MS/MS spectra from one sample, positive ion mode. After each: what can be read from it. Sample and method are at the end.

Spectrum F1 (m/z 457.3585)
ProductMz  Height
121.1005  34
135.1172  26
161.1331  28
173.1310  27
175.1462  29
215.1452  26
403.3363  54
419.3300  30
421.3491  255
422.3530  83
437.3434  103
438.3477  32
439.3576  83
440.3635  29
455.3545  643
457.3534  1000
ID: Best ion formula, uncertain: C30H47O3+. What was isolated is the M+2 isotope of that ion. Retention time: 8.0 min.

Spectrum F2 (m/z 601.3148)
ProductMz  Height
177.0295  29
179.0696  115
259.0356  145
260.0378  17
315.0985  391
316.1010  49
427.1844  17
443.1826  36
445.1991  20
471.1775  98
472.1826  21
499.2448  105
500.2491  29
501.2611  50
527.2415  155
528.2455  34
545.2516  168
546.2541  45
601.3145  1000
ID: Likely formula C28H51O10P ([M+Na]+, ion C28H51NaO10P+). A better scan would help confirm this. Retention time: 8.2 min.
Assigned peaks: 427.1844 = C19H33NaO7P+ (C9H18O3 lost); 443.1826 = C19H33NaO8P+ (C9H18O2 lost); 471.1775 = C20H33NaO9P+ (C8H18O lost); 527.2415 = C24H41NaO9P+ (C4H10O lost); 545.2516 = C24H43NaO10P+ (C4H8 lost); 601.3145 = C28H51NaO10P+ precursor

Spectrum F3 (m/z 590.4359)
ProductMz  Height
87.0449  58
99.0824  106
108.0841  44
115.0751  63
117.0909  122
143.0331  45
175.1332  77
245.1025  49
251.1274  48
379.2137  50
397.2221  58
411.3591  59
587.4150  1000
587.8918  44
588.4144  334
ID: By mass alone: 99.0824 C6H11O+, 87.0449 C4H7O2+. Retention time: 8.4 min.

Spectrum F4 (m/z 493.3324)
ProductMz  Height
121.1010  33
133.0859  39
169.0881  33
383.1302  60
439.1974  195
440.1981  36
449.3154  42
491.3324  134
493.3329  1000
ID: Best ion formula, uncertain: C30H46NaO4+. Another ion of the same compound would help confirm this. Retention time: 8.0 min.

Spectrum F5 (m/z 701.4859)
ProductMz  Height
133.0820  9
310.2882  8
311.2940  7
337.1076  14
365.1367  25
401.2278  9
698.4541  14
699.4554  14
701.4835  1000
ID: Best ion formula, uncertain: C36H70NaO11+. A better scan would help confirm this. Retention time: 8.4 min.

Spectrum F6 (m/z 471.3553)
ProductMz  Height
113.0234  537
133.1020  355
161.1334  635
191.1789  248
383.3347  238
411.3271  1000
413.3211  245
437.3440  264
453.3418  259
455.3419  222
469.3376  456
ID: Best ion formula, uncertain: C29H47N2O3+. A better scan would help confirm this. Retention time: 8.0 min.
Assigned peaks: 113.0234 = C5H5O3+; 133.1020 = C10H13+; 161.1334 = C12H17+; 191.1789 = C14H23+; 383.3347 = C27H43O+ (C2H4N2O2 lost); 411.3271 = C28H43O2+ (CH4N2O lost); 413.3211 = C26H41N2O2+ (C3H6O lost)

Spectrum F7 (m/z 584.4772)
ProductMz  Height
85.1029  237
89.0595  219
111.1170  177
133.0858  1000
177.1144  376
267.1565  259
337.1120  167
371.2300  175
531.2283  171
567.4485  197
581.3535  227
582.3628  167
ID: Best ion formula, uncertain: C30H66NO9+. A better scan would help confirm this. Retention time: 8.1 min.
Assigned peaks: 85.1029 = C6H13+; 89.0595 = C4H9O2+; 111.1170 = C8H15+; 133.0858 = C6H13O3+; 267.1565 = C15H23O4+; 371.2300 = C16H35O9+; 567.4485 = C30H63O9+ (NH3 lost)

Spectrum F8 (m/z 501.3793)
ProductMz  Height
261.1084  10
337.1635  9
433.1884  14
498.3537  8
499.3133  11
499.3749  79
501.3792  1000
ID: Best ion formula, uncertain: C26H54NaO7+. Another ion of the same compound would help confirm this. Retention time: 8.0 min.

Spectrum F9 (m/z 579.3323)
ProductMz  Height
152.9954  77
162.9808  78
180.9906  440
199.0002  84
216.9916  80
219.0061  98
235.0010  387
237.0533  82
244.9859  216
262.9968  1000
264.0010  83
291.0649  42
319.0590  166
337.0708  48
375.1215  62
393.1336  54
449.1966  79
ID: Likely formula C28H51O10P ([M+H]+, ion C28H52O10P+). A better scan would help confirm this. Retention time: 8.2 min.
Assigned peaks: 152.9954 = C3H6O5P+; 162.9808 = C4H4O5P+; 180.9906 = C4H6O6P+; 199.0002 = C4H8O7P+; 216.9916 = C7H6O6P+; 244.9859 = C8H6O7P+; 337.0708 = C12H18O9P+; 393.1336 = C16H26O9P+ (C12H26O lost); 449.1966 = C20H34O9P+ (C8H18O lost)
Ranked candidates for C28H51O10P [M+H]+: CCCCOC(=O)CC(C(=O)OCCCC)P(=O)(OCCCC)C(CC(=O)OCCCC)C(=O)OCCCC (in silico) (0.13); other (0.87)

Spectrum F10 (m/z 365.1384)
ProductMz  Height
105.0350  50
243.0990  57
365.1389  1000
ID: Best ion formula, uncertain: C20H22NaO5+. Retention time: 8.2 min.
Assigned peaks: 105.0350 = C7H5O+; 243.0990 = C13H16NaO3+ (C7H6O2 lost); 365.1389 = C20H22NaO5+ precursor
Ranked candidates for C20H22O5 [M+Na]+: Di(propylene glycol) dibenzoate, CC(COCC(C)OC(=O)c1ccccc1)OC(=O)c1ccccc1 (0.29); 2-(2-benzoyloxypropoxy)propyl benzoate, CC(COC(=O)c1ccccc1)OCC(C)OC(=O)c1ccccc1 (0.09); 3-(3-benzoyloxypropoxy)propyl benzoate, O=C(OCCCOCCCOC(=O)c1ccccc1)c1ccccc1 (0.06); [2-(benzoyloxymethyl)-2-(hydroxymethyl)butyl] benzoate, CCC(CO)(COC(=O)c1ccccc1)COC(=O)c1ccccc1 (0.05); other (0.51)

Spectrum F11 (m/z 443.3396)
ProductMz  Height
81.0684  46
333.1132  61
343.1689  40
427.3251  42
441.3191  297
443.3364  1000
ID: Formula candidates: C25H47O6+ 0.16. Retention time: 8.1 min.

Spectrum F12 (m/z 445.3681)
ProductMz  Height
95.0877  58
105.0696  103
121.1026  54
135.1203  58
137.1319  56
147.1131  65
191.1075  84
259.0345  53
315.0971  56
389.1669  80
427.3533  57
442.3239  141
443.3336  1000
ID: The ion is C29H49O3+. A better scan would help confirm this. Much of the strong signal is not assigned to this ion. Retention time: 8.3 min.

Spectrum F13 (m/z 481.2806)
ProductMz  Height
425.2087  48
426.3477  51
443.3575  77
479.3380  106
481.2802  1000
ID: Best ion formula, uncertain: C32H37N2O2+. A better scan would help confirm this. Retention time: 8.2 min.

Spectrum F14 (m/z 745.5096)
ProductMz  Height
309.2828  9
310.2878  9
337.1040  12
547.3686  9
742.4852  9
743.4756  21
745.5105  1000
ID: Best ion formula, uncertain: C38H74NaO12+. Another ion of the same compound would help confirm this. Retention time: 8.4 min.

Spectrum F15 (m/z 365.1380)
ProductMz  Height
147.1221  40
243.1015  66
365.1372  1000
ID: Likely formula C20H22O5 ([M+Na]+, ion C20H22NaO5+). Class: Benzene and substituted derivatives. A better scan would help confirm this. Retention time: 8.2 min.
Ranked candidates for C20H22O5 [M+Na]+: Di(propylene glycol) dibenzoate, CC(COCC(C)OC(=O)c1ccccc1)OC(=O)c1ccccc1 (0.23); 2-(2-benzoyloxypropoxy)propyl benzoate, CC(COC(=O)c1ccccc1)OCC(C)OC(=O)c1ccccc1 (0.16); 3-(3-benzoyloxypropoxy)propyl benzoate, O=C(OCCCOCCCOC(=O)c1ccccc1)c1ccccc1 (0.12); 2-(1-benzoyloxypropan-2-yloxy)propyl benzoate, CC(COC(=O)c1ccccc1)OC(C)COC(=O)c1ccccc1 (0.05); other (0.44)

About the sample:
Organism: Homo sapiens
Mass spectrometer: maXis
Preparation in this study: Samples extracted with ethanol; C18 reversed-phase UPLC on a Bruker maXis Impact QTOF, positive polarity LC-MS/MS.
Method: C18 RP-UPLC maXis Impact positive mode
Clinical group: healthy late preterm infant
Material: skin swab
Tags: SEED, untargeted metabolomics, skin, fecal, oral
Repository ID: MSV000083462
